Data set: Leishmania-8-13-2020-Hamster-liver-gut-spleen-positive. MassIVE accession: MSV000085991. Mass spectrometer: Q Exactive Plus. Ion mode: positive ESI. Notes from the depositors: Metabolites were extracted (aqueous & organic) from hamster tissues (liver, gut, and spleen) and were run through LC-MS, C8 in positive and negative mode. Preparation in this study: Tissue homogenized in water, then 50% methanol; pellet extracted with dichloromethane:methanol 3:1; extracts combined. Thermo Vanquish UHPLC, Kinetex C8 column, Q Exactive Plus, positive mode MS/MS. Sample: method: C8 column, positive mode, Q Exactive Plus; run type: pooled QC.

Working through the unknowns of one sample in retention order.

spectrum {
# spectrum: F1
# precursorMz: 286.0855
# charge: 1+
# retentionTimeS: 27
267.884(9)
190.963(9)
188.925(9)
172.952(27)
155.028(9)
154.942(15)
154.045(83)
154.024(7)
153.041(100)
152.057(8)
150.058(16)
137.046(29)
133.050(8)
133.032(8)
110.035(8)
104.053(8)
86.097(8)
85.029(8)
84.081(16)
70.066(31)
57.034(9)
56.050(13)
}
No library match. Formula: undetermined. Neutral losses: C5H8O4 to 154.045. Small ions: 110.035 C4H4N3O+, 86.097 C5H12N+, 85.029 C4H5O2+, 84.081 C5H10N+, 70.066 C4H8N+, 57.034 C3H5O+, 56.050 C3H6N+. Often a marker: 84.081 (lysine or pipecolate immonium), 70.066 (proline immonium); isomers are possible.

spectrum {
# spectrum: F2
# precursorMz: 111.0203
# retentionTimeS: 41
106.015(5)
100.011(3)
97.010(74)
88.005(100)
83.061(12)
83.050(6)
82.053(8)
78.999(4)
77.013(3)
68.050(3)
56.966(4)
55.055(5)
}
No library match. Formula: undetermined.

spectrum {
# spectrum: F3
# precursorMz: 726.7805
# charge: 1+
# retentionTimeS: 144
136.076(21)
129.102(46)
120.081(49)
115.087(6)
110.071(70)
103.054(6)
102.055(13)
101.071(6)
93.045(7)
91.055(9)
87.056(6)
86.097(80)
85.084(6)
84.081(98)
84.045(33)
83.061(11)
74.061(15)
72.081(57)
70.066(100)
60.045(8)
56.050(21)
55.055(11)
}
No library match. Candidate ion formulas, none certain: C51H100N+ 0.29. Small ions: 120.081 C8H10N+, 115.087 C5H11N2O+, 110.071 C5H8N3+, 103.054 C8H7+, 102.055 C4H8NO2+, 101.071 C4H9N2O+, 93.045 C5H5N2+, 91.055 C7H7+, 87.056 C3H7N2O+, 86.097 C5H12N+, 84.081 C5H10N+, 84.045 C4H6NO+, 83.061 C4H7N2+, 74.061 C3H8NO+, 72.081 C4H10N+, 70.066 C4H8N+, 60.045 C2H6NO+, 56.050 C3H6N+, 55.055 C4H7+. Often a marker: 120.081 (phenylalanine immonium), 110.071 (histidine immonium), 86.097 (leucine or isoleucine immonium); isomers are possible.
